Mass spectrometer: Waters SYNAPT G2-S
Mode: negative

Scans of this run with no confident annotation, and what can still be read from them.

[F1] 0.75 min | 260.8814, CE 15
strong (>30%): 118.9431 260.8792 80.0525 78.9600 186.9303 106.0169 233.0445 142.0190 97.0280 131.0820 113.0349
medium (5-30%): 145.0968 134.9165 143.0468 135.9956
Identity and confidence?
No confident formula. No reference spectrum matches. The spectrum may be mixed.

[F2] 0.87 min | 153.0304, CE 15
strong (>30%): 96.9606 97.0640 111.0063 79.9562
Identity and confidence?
Best ion formula, uncertain: C6H5N2O3-. Much of the strong signal is not assigned to this ion.

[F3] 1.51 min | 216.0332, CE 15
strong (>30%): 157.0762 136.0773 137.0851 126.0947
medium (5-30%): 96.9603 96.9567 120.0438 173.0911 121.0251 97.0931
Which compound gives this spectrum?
Ion formula C8H10NO4S-; adduct and structure open. A better scan would help confirm this. Much of the strong signal is not assigned to this ion.

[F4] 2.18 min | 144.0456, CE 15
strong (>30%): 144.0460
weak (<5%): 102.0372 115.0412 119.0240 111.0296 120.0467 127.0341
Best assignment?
C9H6NO-; most likely C9H7NO as [M-H]-. No structure assigned.

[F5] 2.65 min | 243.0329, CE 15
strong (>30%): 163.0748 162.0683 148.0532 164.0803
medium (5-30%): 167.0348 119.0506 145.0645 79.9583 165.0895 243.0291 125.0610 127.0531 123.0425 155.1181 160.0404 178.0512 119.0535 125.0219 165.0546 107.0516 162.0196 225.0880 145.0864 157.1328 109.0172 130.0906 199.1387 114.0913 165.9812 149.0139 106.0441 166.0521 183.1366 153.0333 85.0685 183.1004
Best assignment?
Best ion formula, uncertain: C10H11O5S-. This ion alone may not settle the call.

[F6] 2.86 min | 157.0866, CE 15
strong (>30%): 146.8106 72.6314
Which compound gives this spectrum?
Best ion formula, uncertain: C8H13O3-. This ion alone may not settle the call. Much of the strong signal is not assigned to this ion.

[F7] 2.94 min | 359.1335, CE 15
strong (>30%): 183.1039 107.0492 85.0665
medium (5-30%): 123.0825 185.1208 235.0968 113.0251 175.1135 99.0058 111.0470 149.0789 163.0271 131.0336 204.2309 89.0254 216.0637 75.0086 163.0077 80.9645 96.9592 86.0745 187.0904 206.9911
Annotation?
Best ion formula, uncertain: C16H23O9-.
Assigned peaks: 75.0086: C2H3O3- | 85.0665: C5H9O- | 89.0254: C3H5O3- | 107.0492: C7H7O- | 113.0251: C5H5O3- | 123.0825: C8H11O- | 175.1135: C12H15O- (C4H8O8 lost) | 183.1039: C10H15O3- (C6H8O6 lost) | 235.0968: C13H15O4- (C3H8O5 lost)
Possible structures for C16H24O9 [M-H]- (probability): 6% CC1CCC2C(C)C(=O)OC2(OC2OC(C(=O)O)C(O)C(O)C2O)C1 | 5% CC(C)C12CC1C(C)(O)C(=O)C2OC1OC(C(=O)O)C(O)C(O)C1O | 89% none of these

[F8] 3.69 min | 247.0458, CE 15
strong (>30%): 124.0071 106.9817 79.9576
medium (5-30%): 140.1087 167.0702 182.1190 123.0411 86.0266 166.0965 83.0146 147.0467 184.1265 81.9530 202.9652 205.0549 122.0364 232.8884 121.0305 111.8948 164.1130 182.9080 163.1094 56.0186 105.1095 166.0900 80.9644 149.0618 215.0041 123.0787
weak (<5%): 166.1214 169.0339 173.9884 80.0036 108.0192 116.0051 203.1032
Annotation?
Ion formula C10H13O5S-; adduct and structure open. The selected precursor is its M+2 isotope peak.

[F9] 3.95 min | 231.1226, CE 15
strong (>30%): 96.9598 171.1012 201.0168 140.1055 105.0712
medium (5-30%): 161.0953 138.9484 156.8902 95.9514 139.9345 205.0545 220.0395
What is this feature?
Mass differences fit C2H4O2 to 171.1012. No confident formula. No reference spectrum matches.

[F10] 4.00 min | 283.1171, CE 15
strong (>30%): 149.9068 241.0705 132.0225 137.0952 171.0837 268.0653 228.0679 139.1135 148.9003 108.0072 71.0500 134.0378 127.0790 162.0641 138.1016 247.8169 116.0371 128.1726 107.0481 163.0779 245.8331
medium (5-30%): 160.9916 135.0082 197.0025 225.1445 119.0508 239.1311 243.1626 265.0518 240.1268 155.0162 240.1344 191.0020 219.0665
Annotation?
Best ion formula, uncertain: C14H19O6-. Possibly formed in the source. Much of the strong signal is not assigned to this ion.

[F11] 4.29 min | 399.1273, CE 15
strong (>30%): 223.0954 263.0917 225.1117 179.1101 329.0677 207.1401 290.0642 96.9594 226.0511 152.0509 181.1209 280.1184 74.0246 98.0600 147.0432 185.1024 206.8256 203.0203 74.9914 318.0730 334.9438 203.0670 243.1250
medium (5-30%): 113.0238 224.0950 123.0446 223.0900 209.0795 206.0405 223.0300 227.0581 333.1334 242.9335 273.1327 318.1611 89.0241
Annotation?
Mass differences fit C6H8O6 to 223.0954. No confident formula. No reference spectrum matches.

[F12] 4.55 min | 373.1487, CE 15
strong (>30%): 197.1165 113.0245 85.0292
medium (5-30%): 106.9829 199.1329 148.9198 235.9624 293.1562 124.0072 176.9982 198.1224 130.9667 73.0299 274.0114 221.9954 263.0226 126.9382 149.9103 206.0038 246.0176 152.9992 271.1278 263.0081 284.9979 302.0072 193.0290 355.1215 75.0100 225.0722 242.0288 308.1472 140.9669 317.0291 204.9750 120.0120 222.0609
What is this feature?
Best ion formula, uncertain: C17H25O9-. A better scan would help confirm this. Much of the strong signal is not assigned to this ion.

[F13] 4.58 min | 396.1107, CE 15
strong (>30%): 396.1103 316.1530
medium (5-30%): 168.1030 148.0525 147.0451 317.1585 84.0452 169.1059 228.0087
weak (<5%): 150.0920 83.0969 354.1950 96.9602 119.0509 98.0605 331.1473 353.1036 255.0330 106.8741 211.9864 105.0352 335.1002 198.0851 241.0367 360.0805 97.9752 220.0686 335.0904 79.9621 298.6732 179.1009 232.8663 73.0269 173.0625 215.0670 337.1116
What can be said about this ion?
Mass differences fit SO3 to 316.1530. Formula candidates: C18H22NO7S- (77% of fragment height). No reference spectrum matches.

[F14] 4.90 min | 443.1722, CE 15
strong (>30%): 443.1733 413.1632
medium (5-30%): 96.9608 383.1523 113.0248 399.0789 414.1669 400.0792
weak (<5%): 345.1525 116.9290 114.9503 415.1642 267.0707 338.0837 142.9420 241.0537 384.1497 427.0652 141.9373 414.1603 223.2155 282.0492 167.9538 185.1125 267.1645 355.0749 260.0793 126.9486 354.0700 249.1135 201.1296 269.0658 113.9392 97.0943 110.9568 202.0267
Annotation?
C21H31O8S-; most likely C19H28O6S as [M+CH3COO]-. No structure assigned. This ion alone may not settle the call.
Assigned peaks: 96.9608: HO4S- | 113.0248: C5H5O3- | 201.1296: C14H17O- | 241.0537: C11H13O4S- | 249.1135: C14H17O4- (C7H14O4S lost) | 267.0707: C13H15O4S- (C8H16O4 lost) | 269.0658: C12H13O7- (C9H18OS lost) | 345.1525: C20H25O3S- (CH6O5 lost) | 383.1523: C19H27O6S- (C2H4O2 lost) | 413.1632: C20H29O7S- (CH2O lost) | 443.1733: C21H31O8S- (precursor)

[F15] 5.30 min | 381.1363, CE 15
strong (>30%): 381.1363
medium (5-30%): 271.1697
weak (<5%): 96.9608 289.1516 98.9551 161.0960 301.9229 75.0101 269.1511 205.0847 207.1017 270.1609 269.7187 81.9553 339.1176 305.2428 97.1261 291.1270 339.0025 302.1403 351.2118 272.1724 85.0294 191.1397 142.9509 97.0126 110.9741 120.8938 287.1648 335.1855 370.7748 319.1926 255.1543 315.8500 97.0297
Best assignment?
No confident formula. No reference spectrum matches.

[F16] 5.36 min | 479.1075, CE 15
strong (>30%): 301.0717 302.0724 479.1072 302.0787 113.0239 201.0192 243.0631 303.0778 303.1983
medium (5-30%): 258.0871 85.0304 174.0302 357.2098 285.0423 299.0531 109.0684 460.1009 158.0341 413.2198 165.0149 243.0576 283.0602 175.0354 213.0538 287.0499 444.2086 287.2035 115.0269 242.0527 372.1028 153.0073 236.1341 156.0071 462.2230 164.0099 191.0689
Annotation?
No confident formula. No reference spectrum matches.
